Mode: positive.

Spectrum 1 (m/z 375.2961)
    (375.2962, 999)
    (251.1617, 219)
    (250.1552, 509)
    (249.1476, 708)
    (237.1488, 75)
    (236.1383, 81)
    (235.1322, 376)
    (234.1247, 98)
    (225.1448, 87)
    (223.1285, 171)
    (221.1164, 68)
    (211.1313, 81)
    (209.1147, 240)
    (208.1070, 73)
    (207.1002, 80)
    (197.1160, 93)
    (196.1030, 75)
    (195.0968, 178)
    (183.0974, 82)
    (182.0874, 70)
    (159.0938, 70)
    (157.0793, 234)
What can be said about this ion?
Unknown. RT = 6.1 min

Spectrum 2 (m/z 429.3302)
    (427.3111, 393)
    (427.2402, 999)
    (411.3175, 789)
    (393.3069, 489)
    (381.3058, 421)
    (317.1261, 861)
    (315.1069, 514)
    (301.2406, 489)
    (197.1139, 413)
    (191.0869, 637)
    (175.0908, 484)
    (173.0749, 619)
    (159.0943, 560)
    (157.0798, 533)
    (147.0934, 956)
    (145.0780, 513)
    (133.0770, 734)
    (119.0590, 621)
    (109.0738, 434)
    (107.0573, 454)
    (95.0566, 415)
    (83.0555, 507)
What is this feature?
Neutral losses: H2O to 411.3175, 2 H2O to 393.3069. RT = 6.1 min

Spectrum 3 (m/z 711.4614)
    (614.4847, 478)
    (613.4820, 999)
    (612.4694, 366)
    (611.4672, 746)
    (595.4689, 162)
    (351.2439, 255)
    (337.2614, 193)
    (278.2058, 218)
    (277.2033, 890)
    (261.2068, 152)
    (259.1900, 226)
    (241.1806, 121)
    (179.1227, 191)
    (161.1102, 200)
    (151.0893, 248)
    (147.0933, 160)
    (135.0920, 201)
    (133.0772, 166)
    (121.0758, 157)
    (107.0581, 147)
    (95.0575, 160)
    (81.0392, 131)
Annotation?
Neutral losses: H3PO4 to 613.4820. Low-mass fragments fit 135.0920 C8H11N2+, 121.0758 C7H9N2+. RT = 6.1 min

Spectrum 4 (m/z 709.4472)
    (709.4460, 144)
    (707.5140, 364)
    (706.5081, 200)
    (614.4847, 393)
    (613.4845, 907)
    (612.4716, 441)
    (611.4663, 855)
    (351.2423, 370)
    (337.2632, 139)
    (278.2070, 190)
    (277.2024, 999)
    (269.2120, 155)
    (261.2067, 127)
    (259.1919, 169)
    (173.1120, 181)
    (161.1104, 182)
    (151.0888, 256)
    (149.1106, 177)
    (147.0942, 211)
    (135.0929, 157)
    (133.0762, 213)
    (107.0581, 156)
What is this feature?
Neutral losses: H3PO4 to 611.4663. Low-mass fragments fit 133.0762 C8H9N2+. RT = 6.1 min

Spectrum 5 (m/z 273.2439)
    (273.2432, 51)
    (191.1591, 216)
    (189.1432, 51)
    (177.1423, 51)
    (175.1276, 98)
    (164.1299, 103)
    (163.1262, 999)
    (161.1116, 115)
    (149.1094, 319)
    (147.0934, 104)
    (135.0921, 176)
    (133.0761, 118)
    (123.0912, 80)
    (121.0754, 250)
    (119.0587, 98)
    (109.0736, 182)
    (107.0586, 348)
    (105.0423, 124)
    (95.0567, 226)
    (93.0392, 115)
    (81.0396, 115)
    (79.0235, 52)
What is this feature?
Not annotated. RT = 6.2 min

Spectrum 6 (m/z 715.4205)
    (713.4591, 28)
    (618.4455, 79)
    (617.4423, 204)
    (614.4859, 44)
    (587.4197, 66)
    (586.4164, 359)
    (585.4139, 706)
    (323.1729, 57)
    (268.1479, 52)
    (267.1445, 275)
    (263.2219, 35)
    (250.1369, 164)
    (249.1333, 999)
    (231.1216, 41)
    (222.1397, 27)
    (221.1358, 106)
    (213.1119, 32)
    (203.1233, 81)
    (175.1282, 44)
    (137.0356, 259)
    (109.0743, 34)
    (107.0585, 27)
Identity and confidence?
Best ion formula, uncertain: C37H64O11P+. This ion alone may not settle the call. RT = 6.2 min.
Peaks:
617.4423 C37H61O7+ (loss of H3PO4)
586.4164 C36H59O4P+•
267.1445 C11H23O7+
249.1333 C11H21O6+
231.1216 C11H19O5+
137.0356 C4H10O3P+

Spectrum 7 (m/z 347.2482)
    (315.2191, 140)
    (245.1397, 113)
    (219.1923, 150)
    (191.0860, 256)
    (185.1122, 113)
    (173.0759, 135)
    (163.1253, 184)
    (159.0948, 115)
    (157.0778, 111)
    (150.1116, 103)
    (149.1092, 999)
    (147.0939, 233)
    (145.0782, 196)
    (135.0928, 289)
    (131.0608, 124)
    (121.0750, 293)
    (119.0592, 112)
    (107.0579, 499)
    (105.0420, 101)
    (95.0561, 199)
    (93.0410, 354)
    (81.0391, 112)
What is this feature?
Low-mass fragments fit 131.0608 C8H7N2+. RT = 6.3 min

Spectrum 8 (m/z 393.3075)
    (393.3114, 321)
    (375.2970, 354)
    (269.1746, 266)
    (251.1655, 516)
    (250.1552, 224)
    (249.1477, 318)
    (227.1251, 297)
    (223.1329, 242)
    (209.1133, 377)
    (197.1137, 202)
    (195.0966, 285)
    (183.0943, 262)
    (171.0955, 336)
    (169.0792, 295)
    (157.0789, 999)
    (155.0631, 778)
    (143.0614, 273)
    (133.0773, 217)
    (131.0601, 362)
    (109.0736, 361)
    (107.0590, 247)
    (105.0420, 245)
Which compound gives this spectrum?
Neutral losses: H2O to 375.2970. Low-mass fragments fit 131.0601 C8H7N2+. RT = 6.3 min

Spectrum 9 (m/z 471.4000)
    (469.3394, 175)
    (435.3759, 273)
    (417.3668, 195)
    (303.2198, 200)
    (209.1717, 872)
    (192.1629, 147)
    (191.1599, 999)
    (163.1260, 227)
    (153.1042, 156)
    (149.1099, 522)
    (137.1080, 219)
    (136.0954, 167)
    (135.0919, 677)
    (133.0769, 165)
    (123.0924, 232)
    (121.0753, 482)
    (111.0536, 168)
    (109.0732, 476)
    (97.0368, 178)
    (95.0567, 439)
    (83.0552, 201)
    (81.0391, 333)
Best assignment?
Neutral losses: 3 H2O to 417.3668. Low-mass fragments fit 137.1080 C8H13N2+, 135.0919 C8H11N2+, 123.0924 C7H11N2+, 121.0753 C7H9N2+. RT = 6.4 min

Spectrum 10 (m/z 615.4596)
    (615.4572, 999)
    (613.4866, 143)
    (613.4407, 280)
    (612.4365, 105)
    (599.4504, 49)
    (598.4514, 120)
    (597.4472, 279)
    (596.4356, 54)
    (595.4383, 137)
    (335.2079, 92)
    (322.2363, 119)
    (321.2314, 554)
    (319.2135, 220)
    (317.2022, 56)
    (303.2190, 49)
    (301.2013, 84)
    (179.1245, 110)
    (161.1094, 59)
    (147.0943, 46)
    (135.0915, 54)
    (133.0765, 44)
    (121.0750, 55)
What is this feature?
Neutral losses: H2O to 597.4472. Low-mass fragments fit 135.0915 C8H11N2+, 133.0765 C8H9N2+. RT = 6.4 min

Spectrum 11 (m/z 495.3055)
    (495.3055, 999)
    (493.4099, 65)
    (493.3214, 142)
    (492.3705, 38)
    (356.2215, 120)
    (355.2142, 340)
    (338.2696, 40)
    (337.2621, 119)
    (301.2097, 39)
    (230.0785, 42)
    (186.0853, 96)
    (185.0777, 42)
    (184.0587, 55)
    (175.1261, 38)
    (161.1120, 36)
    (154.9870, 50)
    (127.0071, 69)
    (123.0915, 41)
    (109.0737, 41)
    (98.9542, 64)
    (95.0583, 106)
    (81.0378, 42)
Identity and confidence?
Low-mass fragments fit 123.0915 C7H11N2+. RT = 6.4 min

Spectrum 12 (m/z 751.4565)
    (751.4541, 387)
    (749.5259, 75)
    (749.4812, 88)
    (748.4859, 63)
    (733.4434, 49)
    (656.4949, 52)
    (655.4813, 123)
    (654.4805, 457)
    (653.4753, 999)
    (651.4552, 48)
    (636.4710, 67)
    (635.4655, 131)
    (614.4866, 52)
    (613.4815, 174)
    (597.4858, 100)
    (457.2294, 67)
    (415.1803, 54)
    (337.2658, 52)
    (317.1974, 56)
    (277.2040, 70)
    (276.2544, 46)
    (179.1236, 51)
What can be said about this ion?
Best ion formula, uncertain: C39H69NaO10P+. This ion alone may not settle the call. RT = 6.4 min.
Peaks:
751.4541 precursor
733.4434 C39H67NaO9P+ (loss of H2O)
653.4753 C39H66NaO6+ (loss of H3PO4)
613.4815 C37H66NaO5+ (loss of C2H3O5P)
597.4858 C37H66NaO4+ (loss of C2H3O6P)
317.1974 C16H29O6+

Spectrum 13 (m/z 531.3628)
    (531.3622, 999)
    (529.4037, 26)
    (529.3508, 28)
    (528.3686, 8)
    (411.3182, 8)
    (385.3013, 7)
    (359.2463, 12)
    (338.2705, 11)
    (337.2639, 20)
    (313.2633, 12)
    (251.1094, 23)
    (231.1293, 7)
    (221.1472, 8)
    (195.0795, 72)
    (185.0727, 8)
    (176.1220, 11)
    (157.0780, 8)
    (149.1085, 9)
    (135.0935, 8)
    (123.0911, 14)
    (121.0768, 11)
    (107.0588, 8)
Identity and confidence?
Low-mass fragments fit 123.0911 C7H11N2+. RT = 6.5 min

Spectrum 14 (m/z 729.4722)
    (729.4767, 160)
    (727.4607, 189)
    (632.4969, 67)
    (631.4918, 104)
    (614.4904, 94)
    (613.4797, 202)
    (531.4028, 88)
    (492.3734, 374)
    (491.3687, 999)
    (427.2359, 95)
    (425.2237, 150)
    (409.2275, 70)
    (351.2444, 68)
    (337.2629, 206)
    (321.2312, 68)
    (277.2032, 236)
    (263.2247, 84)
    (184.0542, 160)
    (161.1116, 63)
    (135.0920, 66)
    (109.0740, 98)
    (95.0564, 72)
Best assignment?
Best ion formula, uncertain: C39H70O10P+. This ion alone may not settle the call. RT = 6.5 min

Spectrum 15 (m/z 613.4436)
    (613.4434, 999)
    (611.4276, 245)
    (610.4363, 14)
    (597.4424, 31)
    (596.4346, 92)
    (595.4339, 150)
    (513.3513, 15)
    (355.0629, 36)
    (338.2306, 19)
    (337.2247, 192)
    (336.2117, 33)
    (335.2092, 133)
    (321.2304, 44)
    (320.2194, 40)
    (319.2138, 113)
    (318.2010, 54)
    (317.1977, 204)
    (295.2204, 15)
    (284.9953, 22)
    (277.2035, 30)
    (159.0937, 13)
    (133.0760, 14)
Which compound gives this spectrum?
Best ion formula, uncertain: C38H61O6+. A better scan would help confirm this. RT = 6.6 min

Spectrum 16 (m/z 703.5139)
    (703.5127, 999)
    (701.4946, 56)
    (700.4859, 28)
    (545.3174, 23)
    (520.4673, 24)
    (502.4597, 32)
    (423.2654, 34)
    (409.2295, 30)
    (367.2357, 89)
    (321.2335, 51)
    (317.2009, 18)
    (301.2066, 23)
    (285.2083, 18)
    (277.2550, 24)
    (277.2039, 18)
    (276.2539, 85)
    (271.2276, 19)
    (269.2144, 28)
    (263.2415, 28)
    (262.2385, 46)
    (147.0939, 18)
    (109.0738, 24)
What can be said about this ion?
Unknown. RT = 6.7 min

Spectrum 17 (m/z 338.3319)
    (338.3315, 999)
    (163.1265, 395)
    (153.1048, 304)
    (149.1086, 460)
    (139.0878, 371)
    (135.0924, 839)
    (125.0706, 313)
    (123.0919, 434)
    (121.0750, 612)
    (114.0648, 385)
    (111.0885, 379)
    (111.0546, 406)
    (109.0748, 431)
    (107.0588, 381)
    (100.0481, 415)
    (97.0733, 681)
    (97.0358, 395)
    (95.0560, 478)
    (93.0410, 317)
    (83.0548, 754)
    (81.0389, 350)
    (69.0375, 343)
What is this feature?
Low-mass fragments fit 123.0919 C7H11N2+, 111.0546 C5H7N2O+. RT = 6.8 min

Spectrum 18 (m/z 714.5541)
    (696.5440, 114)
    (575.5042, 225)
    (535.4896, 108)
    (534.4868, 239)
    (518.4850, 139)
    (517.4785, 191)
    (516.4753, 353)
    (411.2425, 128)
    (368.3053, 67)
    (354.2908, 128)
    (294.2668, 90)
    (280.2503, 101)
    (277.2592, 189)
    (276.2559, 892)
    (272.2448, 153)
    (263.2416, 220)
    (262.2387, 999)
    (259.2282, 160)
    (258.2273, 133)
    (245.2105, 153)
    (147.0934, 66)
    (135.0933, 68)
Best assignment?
Tentatively the lipid HexCer 34:2;O3 (C40H75NO9, [M+H]+). RT = 6.9 min.
Peaks:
696.5440 C40H74NO8+ (loss of H2O)
575.5042 C37H67O4+ (loss of C3H9NO5)
534.4868 C34H64NO3+ (loss of C6H12O6)
518.4850 C38H62+•
517.4785 C38H61+ (loss of C2H15NO9)
354.2908 C25H38O+•
262.2387 C14H32NO3+
259.2282 C18H29N+•
245.2105 C14H29O3+

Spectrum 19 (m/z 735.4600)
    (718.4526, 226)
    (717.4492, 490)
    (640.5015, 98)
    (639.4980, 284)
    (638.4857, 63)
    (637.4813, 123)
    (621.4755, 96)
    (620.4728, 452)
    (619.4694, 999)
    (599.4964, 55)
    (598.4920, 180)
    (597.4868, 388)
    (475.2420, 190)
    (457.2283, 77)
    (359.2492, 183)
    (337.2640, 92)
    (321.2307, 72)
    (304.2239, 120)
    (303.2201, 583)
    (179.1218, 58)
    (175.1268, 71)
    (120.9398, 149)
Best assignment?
Best ion formula, uncertain: C39H69NaO9P+. A better scan would help confirm this. RT = 6.9 min.
Peaks:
717.4492 C39H67NaO8P+ (loss of H2O)
639.4980 C39H68NaO5+ (loss of HO4P)
637.4813 C39H66NaO5+ (loss of H3PO4)
597.4868 C37H66NaO4+ (loss of C2H3O5P)
475.2420 C21H41NaO8P+

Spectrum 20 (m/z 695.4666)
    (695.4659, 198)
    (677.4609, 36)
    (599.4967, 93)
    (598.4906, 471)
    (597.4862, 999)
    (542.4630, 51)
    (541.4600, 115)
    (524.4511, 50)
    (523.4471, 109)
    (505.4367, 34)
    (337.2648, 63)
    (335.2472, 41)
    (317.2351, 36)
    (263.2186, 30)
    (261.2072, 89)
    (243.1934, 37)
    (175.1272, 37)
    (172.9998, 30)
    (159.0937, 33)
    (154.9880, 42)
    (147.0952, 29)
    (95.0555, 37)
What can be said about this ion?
Best ion formula, uncertain: C39H68O8P+. RT = 7.0 min.
Peaks:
695.4659 precursor
597.4862 C39H65O4+ (loss of H3PO4)
541.4600 C36H61O3+ (loss of C3H7O5P)
261.2072 C14H29O4+

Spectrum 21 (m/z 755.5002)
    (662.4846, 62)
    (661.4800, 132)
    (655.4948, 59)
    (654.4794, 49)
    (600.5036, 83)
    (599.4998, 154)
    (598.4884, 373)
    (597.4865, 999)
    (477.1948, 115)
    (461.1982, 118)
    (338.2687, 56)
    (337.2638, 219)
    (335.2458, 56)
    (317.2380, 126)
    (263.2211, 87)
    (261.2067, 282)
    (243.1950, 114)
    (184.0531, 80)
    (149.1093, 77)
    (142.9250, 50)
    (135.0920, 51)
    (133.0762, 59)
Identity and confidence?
Low-mass fragments fit 135.0920 C8H11N2+, 133.0762 C8H9N2+. RT = 7.0 min

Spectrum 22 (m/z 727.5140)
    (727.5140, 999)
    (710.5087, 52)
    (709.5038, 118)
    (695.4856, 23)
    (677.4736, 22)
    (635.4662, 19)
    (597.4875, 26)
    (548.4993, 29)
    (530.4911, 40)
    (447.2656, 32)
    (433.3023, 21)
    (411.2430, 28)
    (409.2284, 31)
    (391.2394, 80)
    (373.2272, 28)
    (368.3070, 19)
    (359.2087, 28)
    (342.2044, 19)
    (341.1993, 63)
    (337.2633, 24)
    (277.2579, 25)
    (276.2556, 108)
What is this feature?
Neutral losses: H2O to 709.5038, CH4O to 695.4856. RT = 7.1 min

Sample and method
Sample origin: Collybia cookei
Instrument: impact HD
Run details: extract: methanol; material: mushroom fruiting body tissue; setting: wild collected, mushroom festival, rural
Project: Mount Pisgah Mushrooms 2019 Samples
Keywords: Mushrooms, Mount Pisgah
